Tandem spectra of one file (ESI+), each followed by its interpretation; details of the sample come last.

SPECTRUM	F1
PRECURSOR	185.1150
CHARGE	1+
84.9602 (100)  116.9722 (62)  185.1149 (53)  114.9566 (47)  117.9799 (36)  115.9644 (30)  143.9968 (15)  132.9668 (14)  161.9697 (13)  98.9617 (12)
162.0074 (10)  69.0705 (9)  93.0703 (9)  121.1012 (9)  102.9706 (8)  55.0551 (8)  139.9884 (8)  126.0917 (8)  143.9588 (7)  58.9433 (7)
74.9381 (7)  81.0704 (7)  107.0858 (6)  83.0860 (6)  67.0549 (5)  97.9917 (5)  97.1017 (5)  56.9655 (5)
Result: Reads as inorganic or metal-containing ion. A better scan would help confirm this. Confidence 0.78. Retention 3.7 min.

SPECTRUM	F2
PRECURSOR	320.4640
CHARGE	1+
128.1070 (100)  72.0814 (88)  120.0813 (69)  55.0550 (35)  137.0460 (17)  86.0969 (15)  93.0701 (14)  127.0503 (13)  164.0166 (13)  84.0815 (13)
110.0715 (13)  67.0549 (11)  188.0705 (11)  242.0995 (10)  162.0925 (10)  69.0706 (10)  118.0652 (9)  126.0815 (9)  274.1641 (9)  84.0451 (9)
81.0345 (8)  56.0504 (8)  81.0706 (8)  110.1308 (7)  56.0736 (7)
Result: Small ions: 120.0813 C8H10N+, 118.0652 C8H8N+, 93.0701 C7H9+, 86.0969 C5H12N+, 84.0815 C5H10N+, 84.0451 C4H6NO+, 81.0706 C6H9+, 72.0814 C4H10N+, 69.0706 C5H9+, 67.0549 C5H7+, 56.0504 C3H6N+, 55.0550 C4H7+. Often a marker: 120.0813 (phenylalanine immonium); isomers are possible. Formula: undetermined. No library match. Retention 3.7 min.

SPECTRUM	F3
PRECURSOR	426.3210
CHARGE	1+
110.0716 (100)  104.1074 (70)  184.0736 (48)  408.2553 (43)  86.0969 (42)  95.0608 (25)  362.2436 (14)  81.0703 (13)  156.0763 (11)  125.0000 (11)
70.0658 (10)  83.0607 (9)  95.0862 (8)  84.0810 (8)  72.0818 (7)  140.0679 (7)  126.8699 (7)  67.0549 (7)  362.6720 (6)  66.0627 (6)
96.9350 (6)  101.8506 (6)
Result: Small ions: 104.1074 C5H14NO+, 95.0862 C7H11+, 95.0608 C5H7N2+, 86.0969 C5H12N+, 84.0810 C5H10N+, 83.0607 C4H7N2+, 81.0703 C6H9+, 72.0818 C4H10N+, 70.0658 C4H8N+, 67.0549 C5H7+. Often a marker: 104.1074 (choline); isomers are possible. Formula: undetermined. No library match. Retention 3.7 min.

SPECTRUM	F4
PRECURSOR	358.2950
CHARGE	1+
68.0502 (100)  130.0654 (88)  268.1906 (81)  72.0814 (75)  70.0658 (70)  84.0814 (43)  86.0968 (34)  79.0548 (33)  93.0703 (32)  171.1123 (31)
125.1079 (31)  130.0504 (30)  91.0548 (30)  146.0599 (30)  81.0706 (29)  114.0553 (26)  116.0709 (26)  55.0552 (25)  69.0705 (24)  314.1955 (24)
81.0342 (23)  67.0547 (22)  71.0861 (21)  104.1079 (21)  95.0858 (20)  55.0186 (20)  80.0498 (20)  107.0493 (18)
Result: Best ion formula, uncertain: C20H40NO4+. A better scan would help confirm this. Confidence 0.79. Retention 3.7 min.
Annotated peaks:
- m/z 55.0186 C3H3O+
- m/z 55.0552 C4H7+
- m/z 67.0547 C5H7+
- m/z 68.0502 C4H6N+
- m/z 69.0705 C5H9+
- m/z 70.0658 C4H8N+
- m/z 71.0861 C5H11+
- m/z 72.0814 C4H10N+
- m/z 79.0548 C6H7+
- m/z 80.0498 C5H6N+
- m/z 81.0342 C5H5O+
- m/z 81.0706 C6H9+
- m/z 84.0814 C5H10N+
- m/z 86.0968 C5H12N+
- m/z 91.0548 C7H7+
- m/z 93.0703 C7H9+
- m/z 95.0858 C7H11+
- m/z 104.1079 C5H14NO+
- m/z 107.0493 C7H7O+
- m/z 114.0553 C5H8NO2+
- m/z 116.0709 C5H10NO2+
- m/z 130.0504 C5H8NO3+
- m/z 130.0654 C9H8N+

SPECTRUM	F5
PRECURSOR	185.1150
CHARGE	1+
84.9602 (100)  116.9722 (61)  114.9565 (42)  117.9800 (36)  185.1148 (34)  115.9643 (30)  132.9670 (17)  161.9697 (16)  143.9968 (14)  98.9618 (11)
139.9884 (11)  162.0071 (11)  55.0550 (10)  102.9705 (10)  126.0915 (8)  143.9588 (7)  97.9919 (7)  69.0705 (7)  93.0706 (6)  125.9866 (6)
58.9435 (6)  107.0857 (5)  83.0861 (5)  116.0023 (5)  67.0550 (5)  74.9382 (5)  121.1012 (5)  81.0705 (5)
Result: Reads as inorganic or metal-containing ion. A better scan would help confirm this. Confidence 0.78. Retention 3.7 min.

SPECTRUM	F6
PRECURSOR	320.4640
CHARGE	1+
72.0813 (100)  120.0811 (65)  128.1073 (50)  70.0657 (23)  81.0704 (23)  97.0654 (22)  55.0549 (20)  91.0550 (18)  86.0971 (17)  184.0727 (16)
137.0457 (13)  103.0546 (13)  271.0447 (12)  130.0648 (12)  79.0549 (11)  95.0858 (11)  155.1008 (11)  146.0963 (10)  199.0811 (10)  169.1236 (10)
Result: Small ions: 120.0811 C8H10N+, 103.0546 C8H7+, 95.0858 C7H11+, 91.0550 C7H7+, 86.0971 C5H12N+, 81.0704 C6H9+, 79.0549 C6H7+, 72.0813 C4H10N+, 70.0657 C4H8N+, 55.0549 C4H7+. Often a marker: 120.0811 (phenylalanine immonium), 91.0550 (benzyl or tropylium), 70.0657 (proline immonium); isomers are possible. Formula: undetermined. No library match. Retention 3.7 min.

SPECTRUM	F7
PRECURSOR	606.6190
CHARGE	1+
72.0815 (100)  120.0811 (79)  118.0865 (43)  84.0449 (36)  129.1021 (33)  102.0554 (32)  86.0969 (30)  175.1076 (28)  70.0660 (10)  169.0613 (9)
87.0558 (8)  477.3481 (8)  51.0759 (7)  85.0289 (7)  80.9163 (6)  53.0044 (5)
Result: Ranked ion formulas (unconfirmed): C40H80NO2+ 0.77. Under C40H80NO2+: fragments: 120.0811 C8H10N+, 118.0865 C5H12NO2+, 102.0554 C4H8NO2+, 86.0969 C5H12N+, 85.0289 C4H5O2+, 84.0449 C4H6NO+, 72.0815 C4H10N+, 70.0660 C4H8N+. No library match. Retention 3.7 min.

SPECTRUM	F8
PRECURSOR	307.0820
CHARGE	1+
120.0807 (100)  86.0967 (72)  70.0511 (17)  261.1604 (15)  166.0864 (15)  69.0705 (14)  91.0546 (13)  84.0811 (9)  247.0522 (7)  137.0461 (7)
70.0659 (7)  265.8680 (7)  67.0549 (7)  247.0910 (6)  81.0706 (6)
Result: Best ion formula, uncertain: C16H11N4O3+. This spectrum alone may not be enough to confirm it. Retention 3.7 min.

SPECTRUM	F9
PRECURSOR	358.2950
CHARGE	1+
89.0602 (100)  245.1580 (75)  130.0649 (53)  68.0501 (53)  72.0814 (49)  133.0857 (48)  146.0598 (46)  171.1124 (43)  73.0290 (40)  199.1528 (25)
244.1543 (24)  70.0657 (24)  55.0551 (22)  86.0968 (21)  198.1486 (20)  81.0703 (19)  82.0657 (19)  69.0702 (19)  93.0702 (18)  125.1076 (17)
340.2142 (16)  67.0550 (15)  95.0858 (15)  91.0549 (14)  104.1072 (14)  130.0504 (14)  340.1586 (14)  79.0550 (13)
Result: Best ion formula, uncertain: C20H40NO4+. Confidence 0.59. Retention 3.7 min.
Annotated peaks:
- m/z 55.0551 C4H7+
- m/z 67.0550 C5H7+
- m/z 68.0501 C4H6N+
- m/z 69.0702 C5H9+
- m/z 70.0657 C4H8N+
- m/z 72.0814 C4H10N+
- m/z 73.0290 C3H5O2+
- m/z 79.0550 C6H7+
- m/z 81.0703 C6H9+
- m/z 82.0657 C5H8N+
- m/z 86.0968 C5H12N+
- m/z 91.0549 C7H7+
- m/z 93.0702 C7H9+
- m/z 95.0858 C7H11+
- m/z 104.1072 C5H14NO+
- m/z 130.0504 C5H8NO3+
- m/z 130.0649 C9H8N+
- m/z 198.1486 C11H20NO2+ loss of C9H20O2
- m/z 244.1543 C12H22NO4+ loss of C8H18

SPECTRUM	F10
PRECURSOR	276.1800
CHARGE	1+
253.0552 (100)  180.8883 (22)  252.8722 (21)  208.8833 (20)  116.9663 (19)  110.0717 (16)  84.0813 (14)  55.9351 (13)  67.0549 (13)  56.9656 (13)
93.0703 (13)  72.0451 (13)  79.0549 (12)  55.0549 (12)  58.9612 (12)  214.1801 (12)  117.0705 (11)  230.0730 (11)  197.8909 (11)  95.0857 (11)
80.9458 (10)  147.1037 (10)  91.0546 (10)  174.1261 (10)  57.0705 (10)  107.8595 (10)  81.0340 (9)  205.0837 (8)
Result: Best ion formula, uncertain: C13H26NO5+. This spectrum alone may not be enough to confirm it. Much of the strong signal is not assigned to this ion. Retention 3.7 min.

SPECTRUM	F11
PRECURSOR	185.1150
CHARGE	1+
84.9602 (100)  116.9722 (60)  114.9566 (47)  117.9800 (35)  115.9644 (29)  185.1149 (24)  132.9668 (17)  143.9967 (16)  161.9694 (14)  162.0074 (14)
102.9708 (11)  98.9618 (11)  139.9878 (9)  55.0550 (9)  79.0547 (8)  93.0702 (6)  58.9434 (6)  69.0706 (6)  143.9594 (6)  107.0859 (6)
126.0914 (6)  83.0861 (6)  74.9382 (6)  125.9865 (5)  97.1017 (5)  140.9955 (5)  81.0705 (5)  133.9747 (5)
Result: Reads as inorganic or metal-containing ion. A better scan would help confirm this. Confidence 0.78. Retention 3.7 min.

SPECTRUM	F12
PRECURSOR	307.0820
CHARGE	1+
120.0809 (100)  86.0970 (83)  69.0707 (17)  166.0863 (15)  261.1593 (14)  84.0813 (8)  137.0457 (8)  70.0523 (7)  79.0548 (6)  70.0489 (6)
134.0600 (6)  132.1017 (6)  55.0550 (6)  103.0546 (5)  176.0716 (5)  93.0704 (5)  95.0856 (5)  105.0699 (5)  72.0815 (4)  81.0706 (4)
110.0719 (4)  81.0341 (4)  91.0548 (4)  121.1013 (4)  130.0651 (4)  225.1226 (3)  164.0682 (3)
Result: Best ion formula, uncertain: C16H11N4O3+. This spectrum alone may not be enough to confirm it. Retention 3.7 min.

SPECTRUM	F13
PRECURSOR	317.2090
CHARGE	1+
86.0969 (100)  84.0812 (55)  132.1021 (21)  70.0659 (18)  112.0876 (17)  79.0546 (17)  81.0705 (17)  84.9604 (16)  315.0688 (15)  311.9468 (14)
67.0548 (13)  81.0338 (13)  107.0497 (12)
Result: Small ions: 86.0969 C5H12N+, 84.0812 C5H10N+, 81.0705 C6H9+, 79.0546 C6H7+, 70.0659 C4H8N+, 67.0548 C5H7+. Often a marker: 86.0969 (leucine or isoleucine immonium), 84.0812 (lysine or pipecolate immonium), 70.0659 (proline immonium); isomers are possible. Formula: undetermined. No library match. Retention 3.7 min.

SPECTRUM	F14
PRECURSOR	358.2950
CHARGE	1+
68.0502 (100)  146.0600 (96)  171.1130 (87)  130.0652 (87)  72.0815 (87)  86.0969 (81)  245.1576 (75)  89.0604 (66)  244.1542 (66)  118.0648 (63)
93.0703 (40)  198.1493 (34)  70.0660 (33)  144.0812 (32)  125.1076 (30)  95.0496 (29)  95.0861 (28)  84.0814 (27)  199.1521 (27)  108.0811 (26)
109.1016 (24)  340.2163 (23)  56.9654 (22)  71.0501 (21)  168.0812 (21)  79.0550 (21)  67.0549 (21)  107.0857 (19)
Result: Best ion formula, uncertain: C20H40NO4+. A better scan would help confirm this. Confidence 0.81. Retention 3.7 min.
Annotated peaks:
- m/z 67.0549 C5H7+
- m/z 71.0501 C4H7O+
- m/z 79.0550 C6H7+
- m/z 93.0703 C7H9+
- m/z 95.0496 C6H7O+
- m/z 95.0861 C7H11+
- m/z 107.0857 C8H11+
- m/z 109.1016 C8H13+
- m/z 198.1493 C11H20NO2+ loss of C9H20O2
- m/z 244.1542 C12H22NO4+ loss of C8H18

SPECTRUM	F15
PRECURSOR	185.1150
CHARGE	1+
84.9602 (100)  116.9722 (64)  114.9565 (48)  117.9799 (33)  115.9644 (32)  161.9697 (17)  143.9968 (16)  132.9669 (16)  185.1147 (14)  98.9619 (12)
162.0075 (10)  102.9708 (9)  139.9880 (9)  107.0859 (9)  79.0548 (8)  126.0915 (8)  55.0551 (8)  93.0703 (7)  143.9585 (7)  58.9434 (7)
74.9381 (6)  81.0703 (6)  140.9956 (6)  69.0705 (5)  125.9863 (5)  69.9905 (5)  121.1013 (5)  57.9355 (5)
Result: Reads as inorganic or metal-containing ion. A better scan would help confirm this. Confidence 0.78. Retention 3.7 min.

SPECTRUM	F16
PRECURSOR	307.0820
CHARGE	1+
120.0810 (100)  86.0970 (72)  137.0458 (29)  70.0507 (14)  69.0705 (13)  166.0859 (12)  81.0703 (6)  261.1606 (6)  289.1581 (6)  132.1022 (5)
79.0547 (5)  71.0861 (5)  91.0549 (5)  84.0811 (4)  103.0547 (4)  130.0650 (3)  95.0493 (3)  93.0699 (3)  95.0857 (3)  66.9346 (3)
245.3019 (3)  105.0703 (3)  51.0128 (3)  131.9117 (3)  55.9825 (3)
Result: Best ion formula, uncertain: C16H11N4O3+. This spectrum alone may not be enough to confirm it. Retention 3.7 min.

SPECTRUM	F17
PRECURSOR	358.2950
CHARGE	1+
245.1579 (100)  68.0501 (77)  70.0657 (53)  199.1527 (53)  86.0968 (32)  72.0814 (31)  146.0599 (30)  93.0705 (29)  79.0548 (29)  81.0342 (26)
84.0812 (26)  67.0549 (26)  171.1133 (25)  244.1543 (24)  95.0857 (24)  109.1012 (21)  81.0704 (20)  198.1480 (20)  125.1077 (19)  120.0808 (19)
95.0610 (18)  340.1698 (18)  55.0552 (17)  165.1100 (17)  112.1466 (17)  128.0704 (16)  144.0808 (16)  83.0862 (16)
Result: Best ion formula, uncertain: C20H40NO4+. A better scan would help confirm this. Confidence 0.79. Retention 3.7 min.
Annotated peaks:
- m/z 55.0552 C4H7+
- m/z 67.0549 C5H7+
- m/z 68.0501 C4H6N+
- m/z 70.0657 C4H8N+
- m/z 72.0814 C4H10N+
- m/z 79.0548 C6H7+
- m/z 81.0342 C5H5O+
- m/z 81.0704 C6H9+
- m/z 83.0862 C6H11+
- m/z 84.0812 C5H10N+
- m/z 86.0968 C5H12N+
- m/z 93.0705 C7H9+
- m/z 95.0857 C7H11+
- m/z 109.1012 C8H13+
- m/z 120.0808 C8H10N+
- m/z 128.0704 C6H10NO2+
- m/z 144.0808 C10H10N+
- m/z 198.1480 C11H20NO2+ loss of C9H20O2
- m/z 244.1543 C12H22NO4+ loss of C8H18

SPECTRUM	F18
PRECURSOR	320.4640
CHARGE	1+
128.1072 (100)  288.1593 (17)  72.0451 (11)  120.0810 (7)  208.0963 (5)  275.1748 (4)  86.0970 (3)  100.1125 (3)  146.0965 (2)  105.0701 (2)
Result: Small ions: 120.0810 C8H10N+, 72.0451 C3H6NO+. Formula: undetermined. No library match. Retention 3.8 min.

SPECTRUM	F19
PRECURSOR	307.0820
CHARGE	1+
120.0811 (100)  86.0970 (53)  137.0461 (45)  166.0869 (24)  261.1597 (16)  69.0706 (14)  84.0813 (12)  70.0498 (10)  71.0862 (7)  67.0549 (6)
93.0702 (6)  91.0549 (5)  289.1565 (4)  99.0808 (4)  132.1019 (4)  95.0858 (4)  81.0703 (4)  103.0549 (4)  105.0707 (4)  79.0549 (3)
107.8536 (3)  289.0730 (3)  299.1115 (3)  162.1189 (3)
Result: Best ion formula, uncertain: C16H11N4O3+. This spectrum alone may not be enough to confirm it. Retention 3.8 min.

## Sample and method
Species: Papio
Instrument: Q Exactive
Study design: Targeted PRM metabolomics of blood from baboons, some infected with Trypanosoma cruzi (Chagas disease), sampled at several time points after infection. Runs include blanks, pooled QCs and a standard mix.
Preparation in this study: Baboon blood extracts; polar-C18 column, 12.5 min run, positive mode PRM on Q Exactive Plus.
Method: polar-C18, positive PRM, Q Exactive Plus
Material: blood
Title: Massive UTEP BB Pos PRM 04192019
